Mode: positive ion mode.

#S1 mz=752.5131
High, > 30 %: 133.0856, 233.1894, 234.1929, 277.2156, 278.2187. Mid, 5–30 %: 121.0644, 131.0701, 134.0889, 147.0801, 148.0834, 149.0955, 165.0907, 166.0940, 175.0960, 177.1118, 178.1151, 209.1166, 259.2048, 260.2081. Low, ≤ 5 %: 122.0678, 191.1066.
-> Small ions: 149.0955 C10H13O+, 133.0856 C6H13O3+, 131.0701 C6H11O3+, 121.0644 C8H9O+. Possible markers: 133.0856 (polyethylene glycol unit). No confident formula. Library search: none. Observed at 9.0 min.

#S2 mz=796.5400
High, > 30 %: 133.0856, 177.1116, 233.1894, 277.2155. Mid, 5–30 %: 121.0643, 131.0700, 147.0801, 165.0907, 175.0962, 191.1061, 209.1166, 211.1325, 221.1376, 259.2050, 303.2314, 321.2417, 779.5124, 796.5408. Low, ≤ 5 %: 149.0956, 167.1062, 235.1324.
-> Small ions: 133.0856 C6H13O3+, 131.0700 C6H11O3+, 121.0643 C8H9O+. Possible markers: 133.0856 (polyethylene glycol unit). No confident formula. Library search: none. Observed at 9.3 min.

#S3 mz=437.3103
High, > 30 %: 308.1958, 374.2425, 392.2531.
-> No confident formula. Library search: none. Observed at 9.6 min.

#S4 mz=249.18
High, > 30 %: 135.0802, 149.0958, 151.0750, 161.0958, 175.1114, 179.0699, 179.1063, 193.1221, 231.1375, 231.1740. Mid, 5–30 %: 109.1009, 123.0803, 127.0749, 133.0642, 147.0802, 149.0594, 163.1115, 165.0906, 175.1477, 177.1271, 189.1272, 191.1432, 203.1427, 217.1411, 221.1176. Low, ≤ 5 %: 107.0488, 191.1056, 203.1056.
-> No confident formula. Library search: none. Observed at 9.1 min.

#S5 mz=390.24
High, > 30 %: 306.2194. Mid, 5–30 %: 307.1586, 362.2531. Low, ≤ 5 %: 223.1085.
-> No confident formula. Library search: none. Observed at 9.6 min.

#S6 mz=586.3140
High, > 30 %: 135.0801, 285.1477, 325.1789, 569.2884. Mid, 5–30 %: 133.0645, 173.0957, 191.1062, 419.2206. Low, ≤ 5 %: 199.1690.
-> Small ions: 135.0801 C9H11O+. No confident formula. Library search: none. Observed at 8.9 min.

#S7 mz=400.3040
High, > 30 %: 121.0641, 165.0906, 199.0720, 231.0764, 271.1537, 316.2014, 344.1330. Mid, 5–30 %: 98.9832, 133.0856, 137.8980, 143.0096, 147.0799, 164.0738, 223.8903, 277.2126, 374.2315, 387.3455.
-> Small ions: 133.0856 C6H13O3+. Possible markers: 133.0856 (polyethylene glycol unit). No confident formula. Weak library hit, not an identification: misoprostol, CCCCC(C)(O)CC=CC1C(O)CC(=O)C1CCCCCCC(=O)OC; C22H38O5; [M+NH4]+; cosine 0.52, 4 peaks. Observed at 9.1 min.

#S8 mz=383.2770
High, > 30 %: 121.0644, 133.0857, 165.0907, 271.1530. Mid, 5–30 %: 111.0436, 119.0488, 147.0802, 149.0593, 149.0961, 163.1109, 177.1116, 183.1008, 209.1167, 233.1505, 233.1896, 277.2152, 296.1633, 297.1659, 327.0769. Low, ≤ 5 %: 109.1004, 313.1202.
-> Small ions: 149.0961 C10H13O+, 133.0857 C6H13O3+, 121.0644 C8H9O+, 111.0436 C6H7O2+. Possible markers: 133.0857 (polyethylene glycol unit). No confident formula. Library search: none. Observed at 9.2 min.

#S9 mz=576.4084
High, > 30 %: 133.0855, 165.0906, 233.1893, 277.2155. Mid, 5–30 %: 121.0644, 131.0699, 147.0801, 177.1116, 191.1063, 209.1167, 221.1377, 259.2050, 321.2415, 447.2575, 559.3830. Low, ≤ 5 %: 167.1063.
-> Small ions: 133.0855 C6H13O3+, 131.0699 C6H11O3+, 121.0644 C8H9O+. Possible markers: 133.0855 (polyethylene glycol unit). No confident formula. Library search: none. Observed at 9.5 min.

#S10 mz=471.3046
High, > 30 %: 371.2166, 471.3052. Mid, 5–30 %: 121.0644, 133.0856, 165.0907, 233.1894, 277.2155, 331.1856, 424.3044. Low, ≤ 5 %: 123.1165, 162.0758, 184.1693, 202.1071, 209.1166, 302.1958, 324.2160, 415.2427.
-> Small ions: 133.0856 C6H13O3+, 123.1165 C9H15+, 121.0644 C8H9O+. No confident formula. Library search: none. Observed at 9.6 min.

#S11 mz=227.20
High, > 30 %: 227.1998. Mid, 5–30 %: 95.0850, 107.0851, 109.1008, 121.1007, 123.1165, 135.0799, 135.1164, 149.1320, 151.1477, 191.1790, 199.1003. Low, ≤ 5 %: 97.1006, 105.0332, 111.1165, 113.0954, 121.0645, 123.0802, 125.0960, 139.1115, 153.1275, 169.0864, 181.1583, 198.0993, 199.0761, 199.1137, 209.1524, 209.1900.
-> Small ions: 153.1275 C10H17O+, 151.1477 C11H19+, 139.1115 C9H15O+, 125.0960 C8H13O+, 123.1165 C9H15+, 111.1165 C8H15+, 109.1008 C8H13+, 97.1006 C7H13+, 95.0850 C7H11+. No confident formula. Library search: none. Observed at 9.0 min.

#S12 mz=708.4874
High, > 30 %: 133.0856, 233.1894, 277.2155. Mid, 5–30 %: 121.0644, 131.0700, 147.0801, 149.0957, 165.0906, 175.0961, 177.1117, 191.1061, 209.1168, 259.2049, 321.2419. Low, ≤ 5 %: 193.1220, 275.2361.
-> Small ions: 149.0957 C10H13O+, 133.0856 C6H13O3+, 131.0700 C6H11O3+, 121.0644 C8H9O+. Possible markers: 133.0856 (polyethylene glycol unit). No confident formula. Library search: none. Observed at 9.3 min.

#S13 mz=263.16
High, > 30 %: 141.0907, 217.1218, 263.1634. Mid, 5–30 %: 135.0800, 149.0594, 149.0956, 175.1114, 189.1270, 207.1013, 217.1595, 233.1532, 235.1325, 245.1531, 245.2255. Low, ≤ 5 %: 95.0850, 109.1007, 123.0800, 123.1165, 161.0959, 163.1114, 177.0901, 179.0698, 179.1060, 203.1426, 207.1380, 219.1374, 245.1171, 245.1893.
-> Small ions: 141.0907 C8H13O2+, 123.1165 C9H15+, 123.0800 C8H11O+, 109.1007 C8H13+, 95.0850 C7H11+. No confident formula. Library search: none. Observed at 9.4 min.

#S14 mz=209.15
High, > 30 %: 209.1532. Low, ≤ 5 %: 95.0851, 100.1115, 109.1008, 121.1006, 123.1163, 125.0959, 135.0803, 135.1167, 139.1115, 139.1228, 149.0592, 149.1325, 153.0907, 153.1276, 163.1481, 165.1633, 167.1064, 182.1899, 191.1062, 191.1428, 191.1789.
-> Small ions: 100.1115 C6H14N+. No confident formula. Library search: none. Observed at 9.0 min.

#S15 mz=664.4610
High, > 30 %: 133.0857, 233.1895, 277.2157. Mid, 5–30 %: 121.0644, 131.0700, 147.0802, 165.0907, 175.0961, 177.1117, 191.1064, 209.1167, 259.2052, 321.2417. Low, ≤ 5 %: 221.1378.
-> Small ions: 133.0857 C6H13O3+, 131.0700 C6H11O3+, 121.0644 C8H9O+. Possible markers: 133.0857 (polyethylene glycol unit). No confident formula. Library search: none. Observed at 9.3 min.

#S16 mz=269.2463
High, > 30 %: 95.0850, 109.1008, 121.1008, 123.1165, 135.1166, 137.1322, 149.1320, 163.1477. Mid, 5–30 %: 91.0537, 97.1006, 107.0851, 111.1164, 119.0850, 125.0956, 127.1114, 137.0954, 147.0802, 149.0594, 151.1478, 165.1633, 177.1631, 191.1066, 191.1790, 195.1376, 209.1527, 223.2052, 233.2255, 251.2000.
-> Small ions: 165.1633 C12H21+, 151.1478 C11H19+, 137.1322 C10H17+, 127.1114 C8H15O+, 125.0956 C8H13O+, 123.1165 C9H15+, 111.1164 C8H15+, 109.1008 C8H13+, 97.1006 C7H13+, 95.0850 C7H11+. No confident formula. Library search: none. Observed at 9.4 min.

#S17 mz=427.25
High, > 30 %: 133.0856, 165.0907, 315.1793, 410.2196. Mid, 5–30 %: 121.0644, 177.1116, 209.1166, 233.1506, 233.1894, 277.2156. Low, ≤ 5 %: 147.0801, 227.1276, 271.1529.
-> Small ions: 133.0856 C6H13O3+, 121.0644 C8H9O+. Possible markers: 133.0856 (polyethylene glycol unit). No confident formula. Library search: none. Observed at 9.1 min.

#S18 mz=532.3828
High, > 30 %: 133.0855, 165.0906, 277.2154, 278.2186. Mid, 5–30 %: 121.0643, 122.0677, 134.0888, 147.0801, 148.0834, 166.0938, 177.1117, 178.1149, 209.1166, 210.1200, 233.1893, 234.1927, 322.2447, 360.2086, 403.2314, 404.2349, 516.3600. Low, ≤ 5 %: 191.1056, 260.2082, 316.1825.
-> Small ions: 133.0855 C6H13O3+, 121.0643 C8H9O+. Possible markers: 133.0855 (polyethylene glycol unit). No confident formula. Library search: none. Observed at 9.6 min.

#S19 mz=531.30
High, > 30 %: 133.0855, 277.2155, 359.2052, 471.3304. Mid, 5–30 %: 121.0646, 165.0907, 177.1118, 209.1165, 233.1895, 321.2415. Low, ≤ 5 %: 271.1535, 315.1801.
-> Small ions: 133.0855 C6H13O3+, 121.0646 C8H9O+. Possible markers: 133.0855 (polyethylene glycol unit). No confident formula. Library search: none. Observed at 9.4 min.

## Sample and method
Species: Homo sapiens
Acquired on: LTQ Orbitrap Velos
Extract: MPLEx chloroform phase (lipids)
Time: 24 h
Treatment: icMERS-CoV infection
Material: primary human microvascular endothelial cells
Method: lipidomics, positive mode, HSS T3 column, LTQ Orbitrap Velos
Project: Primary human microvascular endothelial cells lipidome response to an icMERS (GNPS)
Keywords: omics, lipidomics, MERS-CoV
